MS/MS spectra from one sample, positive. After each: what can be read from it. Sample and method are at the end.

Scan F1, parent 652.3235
56.050, 0.06 = C3H6N+;
70.066, 0.27 = C4H8N+;
72.081, 0.18 = C4H10N+;
84.081, 0.06 = C5H10N+;
86.097, 0.15 = C5H12N+;
102.056, 0.05 = C4H8NO2+;
110.072, 1.00 = C5H8N3+;
129.103, 0.17 = C6H13N2O+;
155.093, 0.42 = C6H11N4O+;
186.088, 0.06 = C7H12N3O3+;
249.099, 0.18 = C11H13N4O3+;
266.125, 0.37 = C11H16N5O3+;
285.155, 0.15 = C12H21N4O4+;
359.183, 0.07;
394.220, 0.07;
422.215, 0.08;
553.260, 0.07;
652.321, 0.18 = C28H46N9O7S+ precursor
Tentative composition C28H46N9O7S+. Another ion of the same compound would help confirm this. Estimated probability 0.55. Eluted at 2.3 min.

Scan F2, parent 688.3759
70.065, 0.26 = C4H8N+;
72.081, 0.13 = C4H10N+;
84.045, 0.13 = C4H6NO+;
84.081, 0.07 = C5H10N+;
86.097, 0.23 = C5H12N+;
102.055, 0.05 = C4H8NO2+;
129.102, 0.07 = C6H13N2O+;
159.092, 0.13 = C10H11N2+;
231.122, 0.05;
344.206, 0.20;
401.230, 0.06;
447.231, 0.52;
448.236, 0.06;
514.312, 0.42;
515.319, 0.06;
560.318, 0.24;
643.350, 0.07;
688.376, 1.00 = C30H51N9NaO8+ precursor
Ion C30H51N9NaO8+, likely [M+Na]+ of C30H51N9O8; structure open. Estimated probability 0.89. Eluted at 2.4 min.

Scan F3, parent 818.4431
70.066, 1.00 = C4H8N+;
72.081, 0.19 = C4H10N+;
74.060, 0.05 = C3H8NO+;
84.081, 0.07 = C5H10N+;
86.097, 0.05 = C5H12N+;
102.055, 0.06 = C4H8NO2+;
120.081, 0.10 = C8H10N+;
129.103, 0.07 = C6H13N2O+;
147.113, 0.10 = C6H15N2O2+;
169.134, 0.41 = C9H17N2O+;
185.092, 0.05 = C8H13N2O3+;
197.129, 0.26 = C10H17N2O2+;
234.124, 0.08 = C12H16N3O2+;
311.173, 0.31;
312.157, 0.06;
408.222, 0.07;
604.347, 0.20;
697.578, 0.05
[M+H]+ of C38H59N9O11; a weak lead is CC(C)C(N)C(=O)NC(CC(=O)O)C(=O)N1CCCC1C(=O)NC(C(=O)NC(CC(N)=O)C(=O)NC(Cc1ccccc1)C(=O)NC(CCCCN)C(=O)O)C(C)C or something close to it. Estimated probability 0.60. Eluted at 2.5 min.
Structure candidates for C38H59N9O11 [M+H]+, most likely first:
CC(C)C(N)C(=O)NC(CC(=O)O)C(=O)N1CCCC1C(=O)NC(C(=O)NC(CC(N)=O)C(=O)NC(Cc1ccccc1)C(=O)NC(CCCCN)C(=O)O)C(C)C, p=60%
something else, p=40%

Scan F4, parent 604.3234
70.066, 0.26 = C4H8N+;
72.081, 0.23 = C4H10N+;
84.081, 0.14 = C5H10N+;
86.097, 0.33 = C5H12N+;
107.049, 0.09 = C7H7O+;
110.071, 0.13 = C5H8N3+;
120.081, 0.19 = C8H10N+;
150.092, 0.48 = C9H12NO+;
162.092, 0.11 = C10H12NO+;
180.102, 0.31 = C10H14NO2+;
206.118, 1.00 = C12H16NO2+;
216.123, 0.09 = C10H18NO4+;
275.175, 0.18 = C16H23N2O2+;
277.191, 0.08 = C16H25N2O2+;
384.231, 0.07;
520.281, 0.31 = C30H38N3O5+ (CH8O4 lost);
550.293, 0.20 = C31H40N3O6+ (3 H2O lost);
604.325, 0.10 = C31H46N3O9+ precursor
Tentative composition C31H46N3O9+. Estimated probability 0.59. Eluted at 2.6 min.
Structure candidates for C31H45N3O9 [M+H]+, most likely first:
O=C(CCc1ccc(O)cc1)NCCCN(CCCCNCC(=O)C(O)C(O)C(O)CO)C(=O)CCc1ccc(O)cc1 (in silico), p=14%
something else, p=86%

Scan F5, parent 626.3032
56.050, 0.07 = C3H6N+;
70.066, 1.00 = C4H8N+;
72.081, 0.49 = C4H10N+;
74.060, 0.07 = C3H8NO+;
84.044, 0.28 = C4H6NO+;
84.081, 0.35 = C5H10N+;
86.097, 0.71 = C5H12N+;
88.039, 0.07 = C3H6NO2+;
101.071, 0.18 = C4H9N2O+;
104.053, 0.09;
110.071, 0.30 = C5H8N3+;
120.081, 0.14 = C8H10N+;
129.102, 0.39 = C6H13N2O+;
136.076, 0.28 = C8H10NO+;
464.252, 0.21;
506.264, 0.69 = C24H36N5O7+;
507.268, 0.07;
626.308, 0.28 = C26H45N5NaO11+ precursor
Tentative composition C26H45N5NaO11+. Another ion of the same compound would help confirm this. Estimated probability 0.65. Eluted at 2.7 min.

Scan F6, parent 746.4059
70.066, 0.27 = C4H8N+;
72.081, 0.21 = C4H10N+;
84.081, 0.25 = C5H10N+;
86.097, 1.00 = C5H12N+;
110.072, 0.09 = C5H8N3+;
129.103, 0.23 = C6H13N2O+;
130.087, 0.13 = C6H12NO2+;
147.113, 0.24 = C6H15N2O2+;
155.082, 0.08 = C7H11N2O2+;
159.077, 0.15 = C6H11N2O3+;
159.113, 0.09 = C7H15N2O2+;
187.072, 0.28 = C7H11N2O4+;
202.083, 0.12 = C7H12N3O4+;
228.135, 0.11 = C10H18N3O3+;
297.157, 0.08;
300.156, 0.12 = C13H22N3O5+;
333.213, 0.10 = C14H29N4O5+;
746.405, 0.23 = C31H56N9O12+ precursor
Tentative composition C31H56N9O12+. Estimated probability 0.58. Eluted at 2.7 min.

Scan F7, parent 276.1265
70.066, 0.18 = C4H8N+;
76.022, 0.16 = C2H6NS+;
86.006, 0.16 = C3H4NS+;
86.097, 0.18 = C5H12N+;
86.990, 0.14 = C3H3OS+;
93.070, 0.19 = C7H9+;
97.011, 0.22 = C5H5S+;
109.101, 0.21 = C8H13+;
120.081, 0.15 = C8H10N+;
132.012, 0.37 = C4H6NO2S+;
154.123, 0.30 = C9H16NO+;
172.133, 0.13 = C9H18NO2+;
195.084, 0.17 = C11H15OS+ (CH7NO3 lost);
212.111, 0.47 = C11H18NOS+ (CH2O2 + H2O lost);
230.121, 0.32 = C11H20NO2S+ (CH2O2 lost);
258.117, 0.25 = C12H20NO3S+ (H2O lost);
259.099, 0.13 = C12H19O4S+ (NH3 lost);
276.127, 1.00 = C12H22NO4S+ precursor
[M+H]+ of C12H21NO4S; best candidate, uncertain: 2-(7-carboxyheptyl)-1,3-thiazolidine-4-carboxylic acid, O=C(O)CCCCCCCC1NC(C(=O)O)CS1. Likely class: Carboxylic acids and derivatives. Estimated probability 0.68. Eluted at 2.7 min.
Structure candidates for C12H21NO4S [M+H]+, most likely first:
2-(7-carboxyheptyl)-1,3-thiazolidine-4-carboxylic acid, O=C(O)CCCCCCCC1NC(C(=O)O)CS1, p=68%
something else, p=32%

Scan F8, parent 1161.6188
70.066, 0.66 = C4H8N+;
74.060, 0.47 = C3H8NO+;
86.097, 0.92 = C5H12N+;
129.102, 0.37 = C6H13N2O+;
147.113, 0.43 = C6H15N2O2+;
167.082, 0.37;
173.093, 0.70 = C7H13N2O3+;
197.129, 0.48;
215.140, 1.00 = C10H19N2O3+;
225.124, 0.36;
243.134, 0.44;
268.130, 0.68;
286.140, 0.32;
308.161, 0.67;
326.171, 0.64;
379.200, 0.30;
397.210, 0.44;
563.287, 0.42
Tentative composition C50H89N12O17S+. Estimated probability 0.53. Eluted at 2.8 min.

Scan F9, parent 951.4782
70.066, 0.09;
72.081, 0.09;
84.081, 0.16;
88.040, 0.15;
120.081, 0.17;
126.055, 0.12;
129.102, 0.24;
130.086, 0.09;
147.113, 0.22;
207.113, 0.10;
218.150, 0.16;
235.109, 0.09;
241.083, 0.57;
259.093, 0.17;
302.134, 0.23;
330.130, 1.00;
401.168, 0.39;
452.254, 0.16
Low-mass fragments fit 147.113 C6H15N2O2+, 130.086 C6H12NO2+, 129.102 C6H13N2O+, 126.055 C6H8NO2+, 120.081 C8H10N+, 88.040 C3H6NO2+, 84.081 C5H10N+, 72.081 C4H10N+, 70.066 C4H8N+. Possible markers: 120.081 (phenylalanine immonium), 84.081 (lysine or pipecolate immonium). Formula: undetermined. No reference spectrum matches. Eluted at 2.8 min.

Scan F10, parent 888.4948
72.081, 1.00 = C4H10N+;
84.081, 0.27 = C5H10N+;
86.097, 0.52 = C5H12N+;
129.102, 0.37 = C6H13N2O+;
143.082, 0.20 = C6H11N2O2+;
147.113, 0.28 = C6H15N2O2+;
159.092, 0.87 = C10H11N2+;
183.150, 0.16 = C10H19N2O+;
198.088, 0.22 = C8H12N3O3+;
204.134, 0.59 = C8H18N3O3+;
211.144, 0.24 = C11H19N2O2+;
216.098, 0.17 = C8H14N3O4+;
226.119, 0.16 = C10H16N3O3+;
258.145, 0.18 = C11H20N3O4+;
269.124, 0.25;
287.136, 0.17;
390.214, 0.49;
400.218, 0.19
Tentative composition C41H66N11O11+. Estimated probability 0.65. Eluted at 2.8 min.

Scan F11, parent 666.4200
70.066, 0.91 = C4H8N+;
72.081, 0.54 = C4H10N+;
84.045, 0.23 = C4H6NO+;
84.081, 0.31 = C5H10N+;
86.097, 0.79 = C5H12N+;
101.071, 0.18 = C4H9N2O+;
102.055, 0.14 = C4H8NO2+;
110.071, 0.54 = C5H8N3+;
120.081, 0.37 = C8H10N+;
129.102, 0.28 = C6H13N2O+;
136.076, 0.26 = C8H10NO+;
233.165, 0.16 = C14H21N2O+;
261.161, 0.21;
278.185, 0.08 = C13H25N3NaO2+;
324.192, 0.16;
425.238, 0.55;
538.321, 0.77 = C24H45N5NaO7+;
666.419, 1.00 = C30H57N7NaO8+ precursor
Ion C30H57N7NaO8+, likely [M+Na]+ of C30H57N7O8; structure open. Likely class: Carboxylic acids and derivatives. Another ion of the same compound would help confirm this. Estimated probability 0.87. Eluted at 2.8 min.

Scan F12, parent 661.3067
70.066, 0.90 = C4H8N+;
72.081, 1.00 = C4H10N+;
84.045, 0.32 = C4H6NO+;
84.081, 0.19 = C5H10N+;
86.097, 0.98 = C5H12N+;
101.071, 0.21 = C4H9N2O+;
104.053, 0.20;
110.071, 0.35 = C5H8N3+;
129.103, 0.19 = C6H13N2O+;
136.076, 0.27 = C8H10NO+;
167.081, 0.19 = C8H11N2O2+;
301.151, 0.19 = C12H21N4O5+;
358.175, 0.18;
398.206, 0.26 = C20H29N3NaO4+;
455.229, 0.29;
497.237, 0.26;
617.281, 0.18;
661.306, 0.66 = C30H46N4NaO11+ precursor
Ion C30H46N4NaO11+, likely [M+Na]+ of C30H46N4O11; structure open. A better scan would help confirm this. Estimated probability 0.85. Eluted at 3.0 min.
Structure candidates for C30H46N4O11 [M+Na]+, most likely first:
CC(C)CC(NC(=O)C(NCC(=O)C(O)C(O)C(O)CO)C(C)O)C(=O)NC(Cc1ccccc1)C(=O)N1CCCC1C(=O)O (in silico), p=8%
CC(C)CC(NC(=O)C1CCCN1C(=O)C(NCC(=O)C(O)C(O)C(O)CO)C(C)O)C(=O)NC(Cc1ccccc1)C(=O)O (in silico), p=6%
something else, p=86%

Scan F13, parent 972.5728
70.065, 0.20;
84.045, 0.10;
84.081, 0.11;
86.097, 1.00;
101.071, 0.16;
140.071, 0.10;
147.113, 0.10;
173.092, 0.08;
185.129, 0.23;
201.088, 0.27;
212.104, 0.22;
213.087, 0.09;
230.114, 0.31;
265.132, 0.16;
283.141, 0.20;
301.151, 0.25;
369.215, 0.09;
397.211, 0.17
Low-mass fragments fit 173.092 C7H13N2O3+, 147.113 C6H15N2O2+, 140.071 C7H10NO2+, 101.071 C4H9N2O+, 86.097 C5H12N+, 84.081 C5H10N+, 84.045 C4H6NO+, 70.065 C4H8N+. Possible markers: 86.097 (leucine or isoleucine immonium), 70.065 (proline immonium). Formula: undetermined. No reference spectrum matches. Eluted at 3.0 min.

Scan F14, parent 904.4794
70.066, 1.00 = C4H8N+;
72.081, 0.07 = C4H10N+;
84.045, 0.12 = C4H6NO+;
84.081, 0.12 = C5H10N+;
86.097, 0.57 = C5H12N+;
129.102, 0.10 = C6H13N2O+;
157.098, 0.12 = C7H13N2O2+;
167.082, 0.09;
173.092, 0.09 = C7H13N2O3+;
197.129, 0.21;
251.107, 0.10;
268.168, 0.27;
286.176, 0.26 = C13H24N3O4+;
357.214, 0.24;
399.170, 0.07;
435.191, 0.34;
738.709, 0.08;
796.189, 0.08
Ion C39H70N9O13S+, likely [M+H]+ of C39H69N9O13S; structure open. Estimated probability 0.79. Eluted at 3.0 min.

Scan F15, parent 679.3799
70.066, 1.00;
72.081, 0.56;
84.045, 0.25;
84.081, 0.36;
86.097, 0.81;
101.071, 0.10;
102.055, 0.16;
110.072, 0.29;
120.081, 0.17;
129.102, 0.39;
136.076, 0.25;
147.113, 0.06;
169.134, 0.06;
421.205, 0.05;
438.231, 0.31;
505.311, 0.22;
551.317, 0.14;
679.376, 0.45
Low-mass fragments fit 169.134 C9H17N2O+, 147.113 C6H15N2O2+, 136.076 C8H10NO+, 129.102 C6H13N2O+, 120.081 C8H10N+, 110.072 C5H8N3+, 102.055 C4H8NO2+, 101.071 C4H9N2O+, 86.097 C5H12N+, 84.081 C5H10N+, 84.045 C4H6NO+, 72.081 C4H10N+, 70.066 C4H8N+. Possible markers: 136.076 (tyrosine immonium), 120.081 (phenylalanine immonium), 110.072 (histidine immonium). Formula: undetermined. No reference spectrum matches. Eluted at 3.0 min.

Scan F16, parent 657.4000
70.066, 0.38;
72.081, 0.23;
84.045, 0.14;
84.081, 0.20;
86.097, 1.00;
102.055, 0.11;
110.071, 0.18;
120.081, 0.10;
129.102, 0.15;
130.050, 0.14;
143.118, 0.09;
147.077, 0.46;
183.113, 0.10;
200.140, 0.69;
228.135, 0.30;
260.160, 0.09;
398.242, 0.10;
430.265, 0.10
Low-mass fragments fit 147.077 C5H11N2O3+, 143.118 C7H15N2O+, 130.050 C5H8NO3+, 129.102 C6H13N2O+, 120.081 C8H10N+, 110.071 C5H8N3+, 102.055 C4H8NO2+, 86.097 C5H12N+, 84.081 C5H10N+, 84.045 C4H6NO+, 72.081 C4H10N+, 70.066 C4H8N+. Possible markers: 110.071 (histidine immonium), 86.097 (leucine or isoleucine immonium), 84.081 (lysine or pipecolate immonium). Formula: undetermined. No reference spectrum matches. Eluted at 3.0 min.

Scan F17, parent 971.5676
70.066, 1.00 = C4H8N+;
72.081, 0.35 = C4H10N+;
86.097, 0.47 = C5H12N+;
112.087, 0.10 = C5H10N3+;
115.087, 0.05 = C5H11N2O+;
116.071, 0.14 = C5H10NO2+;
120.081, 0.44 = C8H10N+;
157.097, 0.19 = C7H13N2O2+;
167.082, 0.40 = C8H11N2O2+;
172.109, 0.09 = C7H14N3O2+;
185.092, 0.54 = C8H13N2O3+;
185.165, 0.05 = C10H21N2O+;
201.124, 0.05 = C9H17N2O3+;
219.150, 0.23 = C13H19N2O+;
247.144, 0.13 = C14H19N2O2+;
270.182, 0.09 = C13H24N3O3+;
280.165, 0.26 = C14H22N3O3+;
298.177, 0.19
Tentative composition C46H75N12O11+. Estimated probability 0.64. Eluted at 3.1 min.

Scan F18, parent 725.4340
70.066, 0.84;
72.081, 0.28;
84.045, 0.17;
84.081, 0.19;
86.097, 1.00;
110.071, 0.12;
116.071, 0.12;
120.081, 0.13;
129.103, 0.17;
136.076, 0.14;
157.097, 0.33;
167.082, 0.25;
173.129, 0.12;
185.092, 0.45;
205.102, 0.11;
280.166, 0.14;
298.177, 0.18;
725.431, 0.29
Low-mass fragments fit 173.129 C8H17N2O2+, 167.082 C8H11N2O2+, 157.097 C7H13N2O2+, 136.076 C8H10NO+, 129.103 C6H13N2O+, 120.081 C8H10N+, 116.071 C5H10NO2+, 110.071 C5H8N3+, 86.097 C5H12N+, 84.081 C5H10N+, 84.045 C4H6NO+, 72.081 C4H10N+, 70.066 C4H8N+. Possible markers: 86.097 (leucine or isoleucine immonium), 84.081 (lysine or pipecolate immonium), 84.045 (glutamate or glutamine fragment). Formula: undetermined. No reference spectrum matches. Eluted at 3.1 min.

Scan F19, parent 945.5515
70.066, 0.82 = C4H8N+;
72.081, 0.23 = C4H10N+;
86.097, 0.33 = C5H12N+;
112.087, 0.19 = C5H10N3+;
115.087, 0.09 = C5H11N2O+;
116.071, 0.11 = C5H10NO2+;
120.081, 1.00 = C8H10N+;
143.118, 0.39 = C7H15N2O+;
157.097, 0.17 = C7H13N2O2+;
158.093, 0.16 = C6H12N3O2+;
167.081, 0.32 = C8H11N2O2+;
171.113, 0.30 = C8H15N2O2+;
175.119, 0.31 = C6H15N4O2+;
185.093, 0.49 = C8H13N2O3+;
185.166, 0.12 = C10H21N2O+;
280.165, 0.26 = C14H22N3O3+;
298.176, 0.23 = C14H24N3O4+;
314.150, 0.16 = C17H20N3O3+
Tentative composition C44H73N12O11+. Likely class: Polypeptides. Estimated probability 0.88. Eluted at 3.1 min.

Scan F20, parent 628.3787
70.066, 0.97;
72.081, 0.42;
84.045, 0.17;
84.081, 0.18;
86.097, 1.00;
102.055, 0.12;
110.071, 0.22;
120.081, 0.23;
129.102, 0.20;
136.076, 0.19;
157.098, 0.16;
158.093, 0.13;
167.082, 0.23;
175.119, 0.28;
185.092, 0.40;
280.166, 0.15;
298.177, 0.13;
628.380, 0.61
Low-mass fragments fit 167.082 C8H11N2O2+, 158.093 C6H12N3O2+, 157.098 C7H13N2O2+, 136.076 C8H10NO+, 129.102 C6H13N2O+, 120.081 C8H10N+, 110.071 C5H8N3+, 102.055 C4H8NO2+, 86.097 C5H12N+, 84.081 C5H10N+, 84.045 C4H6NO+, 72.081 C4H10N+, 70.066 C4H8N+. Possible markers: 136.076 (tyrosine immonium), 120.081 (phenylalanine immonium), 110.071 (histidine immonium). Formula: undetermined. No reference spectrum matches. Eluted at 3.1 min.

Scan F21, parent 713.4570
70.066, 0.37 = C4H8N+;
72.081, 0.18 = C4H10N+;
84.045, 0.13 = C4H6NO+;
84.081, 0.09 = C5H10N+;
86.097, 1.00 = C5H12N+;
101.071, 0.14 = C4H9N2O+;
102.055, 0.06 = C4H8NO2+;
110.071, 0.15 = C5H8N3+;
120.081, 0.09 = C8H10N+;
129.102, 0.13 = C6H13N2O+;
136.076, 0.11 = C8H10NO+;
147.077, 0.16 = C5H11N2O3+;
199.181, 0.28 = C11H23N2O+;
200.140, 0.07 = C9H18N3O2+;
227.176, 0.32 = C12H23N2O2+;
228.135, 0.06 = C10H18N3O3+;
242.150, 0.21 = C11H20N3O3+;
246.145, 0.06 = C10H20N3O4+
Tentative composition C33H61N8O9+. Estimated probability 0.69. Eluted at 3.1 min.

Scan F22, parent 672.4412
70.066, 0.78 = C4H8N+;
72.081, 0.50 = C4H10N+;
84.045, 0.15 = C4H6NO+;
84.081, 0.22 = C5H10N+;
86.097, 1.00 = C5H12N+;
102.055, 0.10 = C4H8NO2+;
110.071, 0.23 = C5H8N3+;
112.087, 0.10 = C5H10N3+;
120.081, 0.18 = C8H10N+;
129.103, 0.20 = C6H13N2O+;
136.076, 0.18 = C8H10NO+;
147.113, 0.08 = C6H15N2O2+;
155.082, 0.13 = C7H11N2O2+;
169.109, 0.20 = C7H13N4O+;
197.104, 0.34 = C8H13N4O2+;
201.123, 0.08 = C9H17N2O3+;
282.193, 0.12 = C13H24N5O2+;
672.441, 0.48 = C30H58N9O8+ precursor
Tentative composition C30H58N9O8+. A better scan would help confirm this. Estimated probability 0.87. Eluted at 3.2 min.

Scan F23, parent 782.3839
60.045, 0.07 = C2H6NO+;
70.066, 1.00 = C4H8N+;
72.081, 0.28 = C4H10N+;
84.045, 0.19 = C4H6NO+;
84.081, 0.17 = C5H10N+;
86.097, 0.79 = C5H12N+;
87.055, 0.06 = C3H7N2O+;
102.055, 0.17 = C4H8NO2+;
110.071, 0.23 = C5H8N3+;
120.081, 0.25 = C8H10N+;
129.102, 0.21 = C6H13N2O+;
136.076, 0.61 = C8H10NO+;
183.112, 0.05;
199.107, 0.05;
201.086, 0.06 = C7H10N6Na+;
227.104, 0.07;
323.171, 0.05;
782.382, 0.33 = C35H53N9NaO10+ precursor
Tentative composition C35H53N9NaO10+. Another ion of the same compound would help confirm this. Estimated probability 0.70. Eluted at 3.2 min.

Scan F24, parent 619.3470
70.066, 0.89 = C4H8N+;
72.081, 0.46 = C4H10N+;
84.045, 0.27 = C4H6NO+;
84.081, 0.26 = C5H10N+;
86.097, 1.00 = C5H12N+;
102.055, 0.14 = C4H8NO2+;
110.071, 0.19 = C5H8N3+;
120.081, 0.44 = C8H10N+;
129.102, 0.23 = C6H13N2O+;
136.076, 0.14 = C8H10NO+;
167.082, 0.12 = C8H11N2O2+;
173.129, 0.10 = C8H17N2O2+;
185.092, 0.15 = C8H13N2O3+;
217.133, 0.15 = C13H17N2O+;
245.129, 0.13 = C14H17N2O2+;
280.166, 0.11 = C14H22N3O3+;
314.149, 0.16;
332.161, 0.12 = C17H22N3O4+
Ion C30H47N6O8+, likely [M+H]+ of C30H46N6O8; structure open. Estimated probability 0.74. Eluted at 3.2 min.
Structure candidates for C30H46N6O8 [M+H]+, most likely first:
CC(C)CC(NC(=O)C(CO)NC(=O)C1CCCN1C(=O)C(N)Cc1ccccc1)C(=O)NC(C(=O)NCC(=O)O)C(C)C (in silico), p=10%
CCC(C)C(NC(=O)C(CO)NC(=O)C1CCCN1C(=O)C(N)Cc1ccccc1)C(=O)NC(C(=O)NCC(=O)O)C(C)C (in silico), p=3%
something else, p=87%

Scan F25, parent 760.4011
70.066, 0.80 = C4H8N+;
72.081, 0.79 = C4H10N+;
84.081, 0.21 = C5H10N+;
86.097, 1.00 = C5H12N+;
110.071, 0.23 = C5H8N3+;
120.081, 0.11 = C8H10N+;
129.103, 0.22 = C6H13N2O+;
136.076, 0.15 = C8H10NO+;
143.082, 0.15 = C6H11N2O2+;
159.092, 0.41 = C10H11N2+;
183.150, 0.12 = C10H19N2O+;
197.129, 0.14 = C10H17N2O2+;
211.144, 0.18 = C11H19N2O2+;
245.093, 0.28 = C13H13N2O3+;
258.145, 0.17 = C11H20N3O4+;
262.119, 0.17 = C13H16N3O3+;
400.221, 0.12;
499.288, 0.12 = C22H39N6O7+
Ion C35H54N9O10+, likely [M+H]+ of C35H53N9O10; structure open. Estimated probability 0.76. Eluted at 3.2 min.

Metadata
Organism or sample type: Mus musculus
Mass spectrometer: Q Exactive
Study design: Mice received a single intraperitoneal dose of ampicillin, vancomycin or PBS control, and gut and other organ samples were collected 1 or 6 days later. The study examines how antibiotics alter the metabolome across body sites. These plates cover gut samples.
Sample metadata: extract: methanol-water (1:1); material: colon; method: reverse phase C18, positive ESI, Q Exactive
Data set: ABX 3D Mouse Plates 1-16
Keywords: 3DMouse
Accession: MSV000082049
